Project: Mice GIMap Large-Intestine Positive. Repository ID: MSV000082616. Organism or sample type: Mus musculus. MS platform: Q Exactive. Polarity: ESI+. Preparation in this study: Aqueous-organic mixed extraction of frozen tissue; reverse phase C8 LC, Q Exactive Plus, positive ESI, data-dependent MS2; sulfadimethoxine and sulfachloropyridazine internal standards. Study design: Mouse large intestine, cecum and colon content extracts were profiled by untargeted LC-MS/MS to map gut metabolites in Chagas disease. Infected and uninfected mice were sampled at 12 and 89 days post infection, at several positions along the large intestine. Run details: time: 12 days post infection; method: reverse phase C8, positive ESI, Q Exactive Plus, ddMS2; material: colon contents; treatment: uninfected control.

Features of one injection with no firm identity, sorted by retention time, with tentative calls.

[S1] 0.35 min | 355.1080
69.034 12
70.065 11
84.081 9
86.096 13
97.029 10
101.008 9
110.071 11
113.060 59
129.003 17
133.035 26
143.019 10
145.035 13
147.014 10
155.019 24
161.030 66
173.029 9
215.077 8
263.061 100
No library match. Formula: undetermined. Fragments with one fitting formula: 113.060 C6H9O2+, 110.071 C5H8N3+, 97.029 C5H5O2+, 86.096 C5H12N+, 84.081 C5H10N+, 70.065 C4H8N+, 69.034 C4H5O+.

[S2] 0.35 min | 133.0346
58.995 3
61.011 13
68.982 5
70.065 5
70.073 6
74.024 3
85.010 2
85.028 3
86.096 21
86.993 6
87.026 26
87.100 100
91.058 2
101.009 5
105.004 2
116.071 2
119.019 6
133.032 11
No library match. Formula: undetermined.

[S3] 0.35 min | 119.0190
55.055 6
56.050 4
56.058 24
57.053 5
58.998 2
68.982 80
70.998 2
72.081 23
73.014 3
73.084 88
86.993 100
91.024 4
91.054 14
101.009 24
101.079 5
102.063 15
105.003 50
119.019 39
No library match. Formula: undetermined. Neutral losses: H2O to 101.009, CH4O to 86.993.

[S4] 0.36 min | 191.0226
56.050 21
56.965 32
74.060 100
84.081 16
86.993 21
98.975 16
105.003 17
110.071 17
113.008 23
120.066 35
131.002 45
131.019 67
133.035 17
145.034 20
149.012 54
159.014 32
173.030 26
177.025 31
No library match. Formula: undetermined. Neutral losses: C2H2O to 149.012, C2H4O2 to 131.002. Fragments with one fitting formula: 74.060 C3H8NO+, 56.050 C3H6N+.

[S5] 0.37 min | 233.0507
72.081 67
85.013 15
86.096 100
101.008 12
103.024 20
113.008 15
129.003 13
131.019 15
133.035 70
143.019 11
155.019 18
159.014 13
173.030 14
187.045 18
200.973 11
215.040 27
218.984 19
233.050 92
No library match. Formula: undetermined. Neutral losses: H2O to 215.040, CH2O2 to 187.045, C2H4O2 to 173.030, C5H8O4 to 101.008.

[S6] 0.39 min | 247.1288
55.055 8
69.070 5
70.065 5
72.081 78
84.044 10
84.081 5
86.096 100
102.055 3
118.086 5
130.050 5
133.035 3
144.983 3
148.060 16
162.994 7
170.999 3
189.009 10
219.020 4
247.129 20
Likely Val-Glu, CC(C)C(N)C(=O)NC(CCC(=O)O)C(=O)O or a close isomer (C10H18N2O5, [M+H]+). Class: Carboxylic acids and derivatives. Estimated probability 0.71.
Peak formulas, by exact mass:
  m/z 247.129 C10H19N2O5+ precursor
  m/z 148.060 C5H10NO4+ (loss of C5H9NO)
  m/z 130.050 C5H8NO3+
  m/z 118.086 C5H12NO2+
  m/z 86.096 C5H12N+
  m/z 84.081 C5H10N+
  m/z 84.044 C4H6NO+
  m/z 72.081 C4H10N+
  m/z 70.065 C4H8N+
  m/z 69.070 C5H9+
  m/z 55.055 C4H7+
Chance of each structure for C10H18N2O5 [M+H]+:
  0.71 Val-Glu, CC(C)C(N)C(=O)NC(CCC(=O)O)C(=O)O
  0.29 other

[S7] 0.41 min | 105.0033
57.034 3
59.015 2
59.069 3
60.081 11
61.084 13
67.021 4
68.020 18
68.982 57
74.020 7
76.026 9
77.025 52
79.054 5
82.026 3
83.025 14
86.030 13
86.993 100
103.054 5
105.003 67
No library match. Formula: undetermined. Neutral losses: H2O to 86.993, 2 H2O to 68.982.

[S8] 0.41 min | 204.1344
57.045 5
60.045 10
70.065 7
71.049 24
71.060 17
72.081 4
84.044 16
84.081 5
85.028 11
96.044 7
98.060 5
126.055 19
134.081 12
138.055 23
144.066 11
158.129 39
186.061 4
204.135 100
C8H18N3O3+; most likely C8H17N3O3 as [M+H]+. No structure assigned. Estimated probability 0.86.
Peak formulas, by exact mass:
  m/z 204.135 C8H18N3O3+ precursor
  m/z 158.129 C7H16N3O+ (loss of CH2O2)
  m/z 144.066 C6H10NO3+ (loss of C2H8N2)
  m/z 134.081 C5H12NO3+ (loss of C3H6N2)
  m/z 126.055 C6H8NO2+ (loss of C2H10N2O)
  m/z 98.060 C5H8NO+
  m/z 96.044 C5H6NO+
  m/z 85.028 C4H5O2+
  m/z 84.081 C5H10N+
  m/z 84.044 C4H6NO+
  m/z 72.081 C4H10N+
  m/z 71.060 C3H7N2+
  m/z 71.049 C4H7O+
  m/z 70.065 C4H8N+
  m/z 60.045 C2H6NO+
  m/z 57.045 C2H5N2+
Chance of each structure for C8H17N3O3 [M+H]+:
  0.15 CN=C(NC)NCCCC(O)C(=O)O (in silico)
  0.85 other

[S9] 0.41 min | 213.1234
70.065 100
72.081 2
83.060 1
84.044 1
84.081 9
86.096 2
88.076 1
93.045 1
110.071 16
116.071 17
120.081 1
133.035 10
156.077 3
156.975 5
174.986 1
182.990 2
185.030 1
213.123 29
[M+H]+ of C10H16N2O3; a weak lead is Pro-Pro, O=C(O)C1CCCN1C(=O)C1CCCN1 or something close to it. Class: Carboxylic acids and derivatives. Estimated probability 0.58.
Peak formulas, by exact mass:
  m/z 213.123 C10H17N2O3+ precursor
  m/z 116.071 C5H10NO2+ (loss of C5H7NO)
  m/z 84.081 C5H10N+
  m/z 70.065 C4H8N+
Chance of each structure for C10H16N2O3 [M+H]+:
  0.58 Pro-Pro, O=C(O)C1CCCN1C(=O)C1CCCN1
  0.42 other

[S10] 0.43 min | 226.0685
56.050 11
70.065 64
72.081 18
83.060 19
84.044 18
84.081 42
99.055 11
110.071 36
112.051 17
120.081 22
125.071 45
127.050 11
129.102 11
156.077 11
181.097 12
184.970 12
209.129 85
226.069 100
Ion formula probably C8H13NNaO5+.

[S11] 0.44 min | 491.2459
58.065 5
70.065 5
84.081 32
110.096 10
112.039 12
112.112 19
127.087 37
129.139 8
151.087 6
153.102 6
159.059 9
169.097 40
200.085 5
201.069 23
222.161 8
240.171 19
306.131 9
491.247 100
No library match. Formula: undetermined. Fragments with one fitting formula: 169.097 C8H13N2O2+, 153.102 C8H13N2O+, 151.087 C8H11N2O+, 129.139 C7H17N2+, 127.087 C6H11N2O+, 112.112 C7H14N+, 112.039 C5H6NO2+, 110.096 C7H12N+, 84.081 C5H10N+, 70.065 C4H8N+, 58.065 C3H8N+. Possible markers: 84.081 (lysine or pipecolate immonium).

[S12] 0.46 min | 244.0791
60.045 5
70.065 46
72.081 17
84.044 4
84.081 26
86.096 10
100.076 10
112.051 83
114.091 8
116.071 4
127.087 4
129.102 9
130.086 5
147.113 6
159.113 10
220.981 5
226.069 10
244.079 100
C8H15NNaO6+; most likely C8H15NO6 as [M+Na]+. No structure assigned. Class: Organooxygen compounds. Estimated probability 0.84.
Peak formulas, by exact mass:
  m/z 244.079 C8H15NNaO6+ precursor
  m/z 226.069 C8H13NNaO5+ (loss of H2O)
  m/z 130.086 C6H12NO2+
  m/z 116.071 C5H10NO2+
  m/z 114.091 C6H12NO+
  m/z 100.076 C5H10NO+
  m/z 86.096 C5H12N+
  m/z 84.081 C5H10N+
  m/z 84.044 C4H6NO+
  m/z 72.081 C4H10N+
  m/z 70.065 C4H8N+
  m/z 60.045 C2H6NO+
Chance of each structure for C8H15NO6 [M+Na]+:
  0.25 N-acetylglucosamine, CC(=O)NC1C(O)OC(CO)C(O)C1O
  0.14 CN(C=O)C1C(O)OC(CO)C(O)C1O
  0.09 N-Acetyl-D-Mannosamine, CC(=O)NC(C=O)C(O)C(O)C(O)CO
  0.52 other

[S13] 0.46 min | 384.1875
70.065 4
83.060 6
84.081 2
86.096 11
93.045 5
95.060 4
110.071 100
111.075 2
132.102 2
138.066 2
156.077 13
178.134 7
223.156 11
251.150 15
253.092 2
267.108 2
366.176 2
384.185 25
[M+H]+ of C16H25N5O6; a weak lead is CC(C)CC(NC(=O)C(N)Cc1cnc[nH]1)C(=O)NC(CC(=O)O)C(=O)O or something close to it. Class: Polypeptides. Estimated probability 0.52.
Peak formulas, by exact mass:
  m/z 384.185 C16H26N5O6+ precursor
  m/z 251.150 C12H19N4O2+
  m/z 223.156 C11H19N4O+
  m/z 178.134 C10H16N3+
  m/z 156.077 C6H10N3O2+
  m/z 110.071 C5H8N3+
  m/z 93.045 C5H5N2+
  m/z 86.096 C5H12N+
  m/z 83.060 C4H7N2+
  m/z 70.065 C4H8N+
Chance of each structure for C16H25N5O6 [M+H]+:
  0.11 CC(C)CC(NC(=O)C(N)Cc1cnc[nH]1)C(=O)NC(CC(=O)O)C(=O)O
  0.06 CCC(C)C(NC(=O)C(N)Cc1cnc[nH]1)C(=O)NC(CC(=O)O)C(=O)O
  0.83 other

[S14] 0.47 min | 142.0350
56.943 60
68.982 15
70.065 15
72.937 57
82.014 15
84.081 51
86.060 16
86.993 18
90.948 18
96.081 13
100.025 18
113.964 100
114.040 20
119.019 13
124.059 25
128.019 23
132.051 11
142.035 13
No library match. Formula: undetermined. Neutral losses: CO to 114.040, C2H2O to 100.025, C2H4O2 to 82.014.

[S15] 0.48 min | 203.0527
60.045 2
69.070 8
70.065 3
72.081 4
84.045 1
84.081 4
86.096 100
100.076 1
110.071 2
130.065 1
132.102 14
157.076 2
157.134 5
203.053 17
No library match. Formula: undetermined.

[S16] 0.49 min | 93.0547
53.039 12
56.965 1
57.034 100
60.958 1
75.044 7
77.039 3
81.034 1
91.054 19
Tentatively Glycerol, OCC(O)CO (C3H8O3, [M+H]+). Estimated probability 0.57.
Peak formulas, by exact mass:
  m/z 75.044 C3H7O2+ (loss of H2O)
  m/z 57.034 C3H5O+ (loss of 2 H2O)
Chance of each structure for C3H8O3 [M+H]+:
  0.57 Glycerol, OCC(O)CO
  0.43 other

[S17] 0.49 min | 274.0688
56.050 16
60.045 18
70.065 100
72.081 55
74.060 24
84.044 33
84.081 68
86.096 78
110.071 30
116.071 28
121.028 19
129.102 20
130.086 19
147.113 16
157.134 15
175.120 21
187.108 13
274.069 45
Ion formula probably C9H17KNO6+. This ion alone may not settle the call. Estimated probability 0.58.
Peak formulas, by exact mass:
  m/z 274.069 C9H17KNO6+ precursor
  m/z 130.086 C6H12NO2+
  m/z 121.028 C7H5O2+
  m/z 116.071 C5H10NO2+
  m/z 86.096 C5H12N+
  m/z 84.081 C5H10N+
  m/z 84.044 C4H6NO+
  m/z 74.060 C3H8NO+
  m/z 72.081 C4H10N+
  m/z 70.065 C4H8N+
  m/z 60.045 C2H6NO+
  m/z 56.050 C3H6N+

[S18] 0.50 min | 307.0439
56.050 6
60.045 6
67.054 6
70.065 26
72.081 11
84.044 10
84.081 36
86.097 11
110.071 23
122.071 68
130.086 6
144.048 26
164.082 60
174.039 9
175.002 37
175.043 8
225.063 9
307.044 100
Tentatively Inosine, O=c1nc[nH]c2c1ncn2C1OC(CO)C(O)C1O (C10H12N4O5, [M+K]+). This ion alone may not settle the call. Estimated probability 0.59.
Peak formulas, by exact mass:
  m/z 307.044 C10H12KN4O5+ precursor
  m/z 175.002 C5H4KN4O+
  m/z 174.039 C4H6N4O4+•
  m/z 164.082 C8H10N3O+
  m/z 122.071 C6H8N3+
  m/z 110.071 C5H8N3+
  m/z 84.081 C5H10N+
  m/z 84.044 C4H6NO+
  m/z 72.081 C4H10N+
  m/z 70.065 C4H8N+
  m/z 67.054 C5H7+
  m/z 60.045 C2H6NO+
  m/z 56.050 C3H6N+

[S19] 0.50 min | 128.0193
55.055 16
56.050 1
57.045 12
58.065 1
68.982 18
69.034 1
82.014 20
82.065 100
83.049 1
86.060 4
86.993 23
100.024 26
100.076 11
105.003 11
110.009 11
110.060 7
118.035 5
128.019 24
Likely magnesium adduct ion: MgC3H6NO3+. Estimated probability 0.87.

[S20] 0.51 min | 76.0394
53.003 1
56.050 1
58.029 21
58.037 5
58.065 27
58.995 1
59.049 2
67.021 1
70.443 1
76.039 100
C2H6NO2+; most likely C2H5NO2 as [M+H]+. No structure assigned.

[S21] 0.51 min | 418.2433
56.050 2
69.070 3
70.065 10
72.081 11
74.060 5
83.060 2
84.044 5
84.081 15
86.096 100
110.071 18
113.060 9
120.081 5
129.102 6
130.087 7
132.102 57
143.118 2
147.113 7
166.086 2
Ion formula probably C20H36NO8+. Estimated probability 0.57.
Peak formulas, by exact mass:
  m/z 132.102 C6H14NO2+
  m/z 130.087 C6H12NO2+
  m/z 120.081 C8H10N+
  m/z 113.060 C6H9O2+
  m/z 86.096 C5H12N+
  m/z 84.081 C5H10N+
  m/z 84.044 C4H6NO+
  m/z 74.060 C3H8NO+
  m/z 72.081 C4H10N+
  m/z 70.065 C4H8N+

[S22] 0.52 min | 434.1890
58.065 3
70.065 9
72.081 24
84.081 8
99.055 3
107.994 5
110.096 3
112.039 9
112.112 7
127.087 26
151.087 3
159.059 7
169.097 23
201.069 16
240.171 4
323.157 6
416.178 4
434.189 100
C17H32N5O4S2+; most likely C17H31N5O4S2 as [M+H]+. No structure assigned. Estimated probability 0.85.
Peak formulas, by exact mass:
  m/z 434.189 C17H32N5O4S2+ precursor
  m/z 416.178 C17H30N5O3S2+ (loss of H2O)
  m/z 323.157 C12H27N4O2S2+
  m/z 240.171 C12H22N3O2+
  m/z 169.097 C8H13N2O2+
  m/z 159.059 C6H11N2OS+
  m/z 151.087 C8H11N2O+
  m/z 127.087 C6H11N2O+
  m/z 112.112 C7H14N+
  m/z 112.039 C5H6NO2+
  m/z 110.096 C7H12N+
  m/z 107.994 C2H6NS2+
  m/z 99.055 C4H7N2O+
  m/z 84.081 C5H10N+
  m/z 72.081 C4H10N+
  m/z 70.065 C4H8N+
  m/z 58.065 C3H8N+

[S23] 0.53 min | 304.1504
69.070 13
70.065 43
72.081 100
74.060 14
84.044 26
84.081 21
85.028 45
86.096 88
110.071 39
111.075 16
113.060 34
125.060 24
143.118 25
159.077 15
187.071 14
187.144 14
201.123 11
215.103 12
C12H22N3O6+; most likely C12H21N3O6 as [M+H]+. No structure assigned. A better scan would help confirm this. Estimated probability 0.88.
Peak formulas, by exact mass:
  m/z 215.103 C9H15N2O4+ (loss of C3H7NO2)
  m/z 201.123 C9H17N2O3+
  m/z 187.144 C9H19N2O2+
  m/z 187.071 C7H11N2O4+
  m/z 159.077 C6H11N2O3+
  m/z 143.118 C7H15N2O+
  m/z 125.060 C7H9O2+
  m/z 113.060 C6H9O2+
  m/z 110.071 C5H8N3+
  m/z 86.096 C5H12N+
  m/z 85.028 C4H5O2+
  m/z 84.081 C5H10N+
  m/z 84.044 C4H6NO+
  m/z 74.060 C3H8NO+
  m/z 72.081 C4H10N+
  m/z 70.065 C4H8N+
  m/z 69.070 C5H9+

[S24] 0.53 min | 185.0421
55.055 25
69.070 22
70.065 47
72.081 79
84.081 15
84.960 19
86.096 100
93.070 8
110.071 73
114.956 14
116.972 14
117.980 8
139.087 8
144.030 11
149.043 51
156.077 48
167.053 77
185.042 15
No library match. Formula: undetermined. Fragments with one fitting formula: 55.055 C4H7+.

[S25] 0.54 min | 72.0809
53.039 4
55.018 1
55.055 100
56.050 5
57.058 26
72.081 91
Composition C4H10N+; not identified further. May be an in-source fragment. Estimated probability 1.00.
Peak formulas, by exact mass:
  m/z 72.081 C4H10N+ precursor
  m/z 56.050 C3H6N+ (loss of CH4)
  m/z 55.055 C4H7+ (loss of NH3)
